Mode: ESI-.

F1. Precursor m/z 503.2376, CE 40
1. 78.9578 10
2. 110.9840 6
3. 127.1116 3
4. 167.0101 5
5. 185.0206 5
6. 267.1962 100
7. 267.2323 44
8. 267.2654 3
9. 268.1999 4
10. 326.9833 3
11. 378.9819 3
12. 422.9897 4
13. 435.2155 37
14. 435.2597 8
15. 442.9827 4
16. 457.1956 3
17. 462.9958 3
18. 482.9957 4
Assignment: Tentative formulas, best first: C24H40O9P- (score 0.43, explains 69%). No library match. The spectrum may be mixed. Observed at 418 s.

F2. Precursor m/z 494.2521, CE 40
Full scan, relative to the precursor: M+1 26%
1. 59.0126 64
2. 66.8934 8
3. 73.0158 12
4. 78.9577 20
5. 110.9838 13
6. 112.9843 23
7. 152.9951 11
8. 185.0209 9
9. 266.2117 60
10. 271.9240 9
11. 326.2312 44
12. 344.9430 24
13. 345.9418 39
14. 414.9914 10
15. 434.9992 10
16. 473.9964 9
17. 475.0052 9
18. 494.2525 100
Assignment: Tentative formulas, best first: C22H41NO9P- (score 0.73, explains 54%). The first would be C22H42NO9P as [M-H]-. Assuming C22H41NO9P-: fragment formulas: 326.2312 C18H32NO4-, 266.2117 C16H28NO2-, 185.0209 C4H10O6P-, 152.9951 C3H6O5P-, 110.9838 CH4O4P-, 78.9577 O3P-, 59.0126 C2H3O2-. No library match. Observed at 420 s.

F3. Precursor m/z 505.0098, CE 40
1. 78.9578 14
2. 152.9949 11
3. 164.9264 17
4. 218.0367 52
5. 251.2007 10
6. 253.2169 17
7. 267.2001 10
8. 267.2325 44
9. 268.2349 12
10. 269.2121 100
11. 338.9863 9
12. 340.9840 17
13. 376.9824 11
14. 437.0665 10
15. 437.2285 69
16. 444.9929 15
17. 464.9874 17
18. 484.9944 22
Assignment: Formula: undetermined. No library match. The spectrum may be mixed. Observed at 421 s.

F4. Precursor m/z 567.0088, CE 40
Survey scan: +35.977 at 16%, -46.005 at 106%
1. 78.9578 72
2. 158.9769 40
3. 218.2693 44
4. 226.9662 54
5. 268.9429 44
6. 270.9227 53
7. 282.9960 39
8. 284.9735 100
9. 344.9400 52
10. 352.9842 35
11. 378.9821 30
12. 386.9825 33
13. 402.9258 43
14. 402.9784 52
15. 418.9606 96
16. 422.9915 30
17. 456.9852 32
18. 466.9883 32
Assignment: Reads as inorganic or metal-containing ion. Observed at 428 s.

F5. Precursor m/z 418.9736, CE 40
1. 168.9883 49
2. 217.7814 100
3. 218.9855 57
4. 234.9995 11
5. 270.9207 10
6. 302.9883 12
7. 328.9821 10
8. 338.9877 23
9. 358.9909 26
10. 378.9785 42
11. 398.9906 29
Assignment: Reads as inorganic or metal-containing ion. This scan alone may not settle the call. The spectrum may be mixed. Observed at 433 s.

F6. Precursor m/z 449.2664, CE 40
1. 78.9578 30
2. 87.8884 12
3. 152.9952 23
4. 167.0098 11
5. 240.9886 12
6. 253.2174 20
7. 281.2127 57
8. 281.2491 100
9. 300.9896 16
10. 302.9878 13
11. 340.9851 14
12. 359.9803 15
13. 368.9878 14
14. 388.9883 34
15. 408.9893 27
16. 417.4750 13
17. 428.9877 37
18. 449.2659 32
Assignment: Ion C22H42O7P-, likely [M-H]- of C22H43O7P; structure open. The spectrum may be mixed. Observed at 437 s.

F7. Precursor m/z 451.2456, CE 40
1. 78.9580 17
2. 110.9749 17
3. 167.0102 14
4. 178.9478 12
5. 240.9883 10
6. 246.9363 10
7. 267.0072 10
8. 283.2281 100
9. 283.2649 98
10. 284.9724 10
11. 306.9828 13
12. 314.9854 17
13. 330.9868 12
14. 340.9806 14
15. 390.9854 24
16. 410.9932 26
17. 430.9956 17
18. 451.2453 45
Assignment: Ion C21H40O8P-, likely [M-H]- of C21H41O8P; structure open. The spectrum may be mixed. Observed at 440 s.

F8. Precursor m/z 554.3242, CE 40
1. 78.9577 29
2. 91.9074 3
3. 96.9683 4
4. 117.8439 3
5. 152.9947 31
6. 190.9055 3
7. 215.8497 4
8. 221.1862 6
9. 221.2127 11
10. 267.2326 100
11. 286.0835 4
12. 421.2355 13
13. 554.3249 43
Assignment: Tentative formulas, best first: C29H49NO7P- (score 0.88, explains 77%). The first would be C29H50NO7P as [M-H]-. Assuming C29H49NO7P-: assigned ions: 286.0835 C12H17NO5P-, 267.2326 C17H31O2-, 152.9947 C3H6O5P-, 78.9577 O3P-. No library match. The spectrum may be mixed. Observed at 442 s.

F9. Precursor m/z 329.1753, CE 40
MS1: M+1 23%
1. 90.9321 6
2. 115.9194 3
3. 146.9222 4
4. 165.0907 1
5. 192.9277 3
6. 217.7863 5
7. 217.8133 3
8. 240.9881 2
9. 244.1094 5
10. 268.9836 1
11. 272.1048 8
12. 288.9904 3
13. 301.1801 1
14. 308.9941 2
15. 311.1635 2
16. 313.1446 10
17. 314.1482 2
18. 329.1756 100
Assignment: Ion C20H25O4-, likely [M-H]- of C20H26O4; structure open. Observed at 443 s.

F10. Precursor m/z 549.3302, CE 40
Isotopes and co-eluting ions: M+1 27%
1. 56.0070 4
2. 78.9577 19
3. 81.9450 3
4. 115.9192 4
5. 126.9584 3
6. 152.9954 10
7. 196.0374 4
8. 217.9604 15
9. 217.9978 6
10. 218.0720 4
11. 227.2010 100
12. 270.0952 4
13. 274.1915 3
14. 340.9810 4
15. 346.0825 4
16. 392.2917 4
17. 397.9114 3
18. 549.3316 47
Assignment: Tentative formulas, best first: C26H50N2O8P- (score 0.23, explains 74%). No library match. Observed at 448 s.

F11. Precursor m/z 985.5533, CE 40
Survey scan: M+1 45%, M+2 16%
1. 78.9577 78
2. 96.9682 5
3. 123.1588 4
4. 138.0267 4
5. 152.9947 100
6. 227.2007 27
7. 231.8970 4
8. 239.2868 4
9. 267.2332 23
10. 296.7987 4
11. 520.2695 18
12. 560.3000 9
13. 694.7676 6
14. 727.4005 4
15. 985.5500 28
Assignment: Probably PE 18:1, C23H44NO8P, as [2M-H]-. Another ion of the same compound would help confirm this. Observed at 450 s.
Peaks:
m/z 78.9577 O3P-
m/z 96.9682 H2O4P-
m/z 152.9947 C3H6O5P-
m/z 227.2007 C14H27O2-
m/z 267.2332 C17H31O2-
m/z 985.5500 precursor

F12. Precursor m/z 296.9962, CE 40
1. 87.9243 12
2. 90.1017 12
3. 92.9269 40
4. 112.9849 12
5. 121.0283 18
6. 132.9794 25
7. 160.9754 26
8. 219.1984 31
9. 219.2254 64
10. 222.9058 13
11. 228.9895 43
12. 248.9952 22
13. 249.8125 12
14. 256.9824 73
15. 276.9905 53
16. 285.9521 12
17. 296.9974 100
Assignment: Reads as inorganic or metal-containing ion. This scan alone may not settle the call. The spectrum may be mixed. Observed at 451 s.

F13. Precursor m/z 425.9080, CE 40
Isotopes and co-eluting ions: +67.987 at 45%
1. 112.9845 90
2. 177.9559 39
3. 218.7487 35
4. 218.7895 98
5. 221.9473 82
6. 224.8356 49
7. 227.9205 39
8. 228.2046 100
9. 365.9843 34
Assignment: Reads as inorganic or metal-containing ion. Observed at 451 s.

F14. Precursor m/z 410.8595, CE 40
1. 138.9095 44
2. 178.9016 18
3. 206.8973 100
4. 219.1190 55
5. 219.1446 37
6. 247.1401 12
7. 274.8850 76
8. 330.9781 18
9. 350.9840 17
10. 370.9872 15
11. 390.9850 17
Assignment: Reads as inorganic or metal-containing ion. The spectrum may be mixed. Observed at 452 s.

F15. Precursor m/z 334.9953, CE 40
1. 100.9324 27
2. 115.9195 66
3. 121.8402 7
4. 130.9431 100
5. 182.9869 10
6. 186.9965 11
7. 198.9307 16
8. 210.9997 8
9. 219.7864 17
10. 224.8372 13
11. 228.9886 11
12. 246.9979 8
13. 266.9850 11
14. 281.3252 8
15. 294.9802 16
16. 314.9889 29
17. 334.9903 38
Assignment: Reads as inorganic or metal-containing ion. The spectrum may be mixed. Observed at 457 s.

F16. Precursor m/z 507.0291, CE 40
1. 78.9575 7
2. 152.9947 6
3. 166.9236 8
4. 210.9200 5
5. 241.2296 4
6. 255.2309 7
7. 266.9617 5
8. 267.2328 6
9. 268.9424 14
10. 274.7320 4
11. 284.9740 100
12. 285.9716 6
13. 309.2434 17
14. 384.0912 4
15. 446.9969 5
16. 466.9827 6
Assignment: Reads as inorganic or metal-containing ion. The spectrum may be mixed. Observed at 457 s.

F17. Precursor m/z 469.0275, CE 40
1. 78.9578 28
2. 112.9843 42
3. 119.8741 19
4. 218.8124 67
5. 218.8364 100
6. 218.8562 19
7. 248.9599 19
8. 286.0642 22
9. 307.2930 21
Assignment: Reads as inorganic or metal-containing ion. The spectrum may be mixed. Observed at 460 s.

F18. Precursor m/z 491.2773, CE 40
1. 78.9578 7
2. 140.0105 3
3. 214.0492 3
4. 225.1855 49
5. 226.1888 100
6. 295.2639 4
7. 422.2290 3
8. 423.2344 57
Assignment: Ion formula probably C24H44O8P-. The spectrum may be mixed. Observed at 461 s.

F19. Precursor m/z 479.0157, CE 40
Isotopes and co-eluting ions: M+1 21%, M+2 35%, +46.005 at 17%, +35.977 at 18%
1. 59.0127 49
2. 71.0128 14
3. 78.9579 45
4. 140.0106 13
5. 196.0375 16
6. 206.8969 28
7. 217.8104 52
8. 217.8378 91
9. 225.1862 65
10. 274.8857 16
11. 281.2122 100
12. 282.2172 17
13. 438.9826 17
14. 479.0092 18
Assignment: Formula: undetermined. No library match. Observed at 463 s.

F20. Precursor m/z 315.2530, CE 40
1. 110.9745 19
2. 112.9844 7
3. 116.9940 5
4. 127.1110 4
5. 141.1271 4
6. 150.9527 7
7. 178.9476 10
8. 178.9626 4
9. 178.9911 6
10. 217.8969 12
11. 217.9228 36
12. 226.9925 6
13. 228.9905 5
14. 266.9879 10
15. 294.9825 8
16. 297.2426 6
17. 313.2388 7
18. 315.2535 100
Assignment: Ion formula probably C18H35O4-. This spectrum alone may not be enough to confirm it. The spectrum may be mixed. Observed at 463 s.

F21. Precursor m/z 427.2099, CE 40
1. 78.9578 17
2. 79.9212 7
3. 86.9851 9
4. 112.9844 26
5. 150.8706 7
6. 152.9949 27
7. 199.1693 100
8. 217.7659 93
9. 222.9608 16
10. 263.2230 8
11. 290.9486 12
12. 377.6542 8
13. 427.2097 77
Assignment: The ion is C18H36O9P-. The spectrum may be mixed. Observed at 464 s.

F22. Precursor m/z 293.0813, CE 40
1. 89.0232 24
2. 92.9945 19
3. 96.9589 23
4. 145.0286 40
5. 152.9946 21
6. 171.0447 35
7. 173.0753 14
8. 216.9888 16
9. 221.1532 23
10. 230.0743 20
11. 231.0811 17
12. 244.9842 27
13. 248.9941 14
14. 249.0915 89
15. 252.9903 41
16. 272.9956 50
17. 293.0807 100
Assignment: The ion is C18H13O4-. The spectrum may be mixed. Observed at 464 s.

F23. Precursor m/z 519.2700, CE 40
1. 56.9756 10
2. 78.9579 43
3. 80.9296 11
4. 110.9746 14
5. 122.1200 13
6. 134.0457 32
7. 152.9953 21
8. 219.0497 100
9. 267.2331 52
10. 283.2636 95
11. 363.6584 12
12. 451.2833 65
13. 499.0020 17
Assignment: Ion formula probably C23H45NaO9P-. Another ion of the same compound would help confirm this. The spectrum may be mixed. Observed at 467 s.
Peaks:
m/z 78.9579 O3P-
m/z 267.2331 C17H31O2-
m/z 283.2636 C18H35O2-
m/z 451.2833 C22H44O7P- loss of CHNaO2

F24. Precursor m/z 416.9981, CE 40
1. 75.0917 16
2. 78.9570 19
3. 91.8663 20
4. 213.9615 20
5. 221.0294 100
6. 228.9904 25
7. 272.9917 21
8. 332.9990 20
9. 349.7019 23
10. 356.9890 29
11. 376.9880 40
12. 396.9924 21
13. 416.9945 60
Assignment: Formula: undetermined. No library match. The spectrum may be mixed. Observed at 468 s.

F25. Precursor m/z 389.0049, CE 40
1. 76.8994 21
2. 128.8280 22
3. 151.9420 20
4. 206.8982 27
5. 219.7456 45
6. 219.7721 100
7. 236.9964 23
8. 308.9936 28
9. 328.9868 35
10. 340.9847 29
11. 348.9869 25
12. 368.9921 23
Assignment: Reads as inorganic or metal-containing ion. The spectrum may be mixed. Observed at 469 s.

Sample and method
Species: Edwardsiella tarda
Mass spectrometer: Agilent 6470A
Medium: M9 minimal medium
Strain: ATCC 15947
Material: Bacterial cells
Time: 5 h
Treatment: control (no arginine)
Sample metadata: sample source: Wild-type
Title: Impact of Exogenous Arginine Addition on the Bacterial Metabolome
Repository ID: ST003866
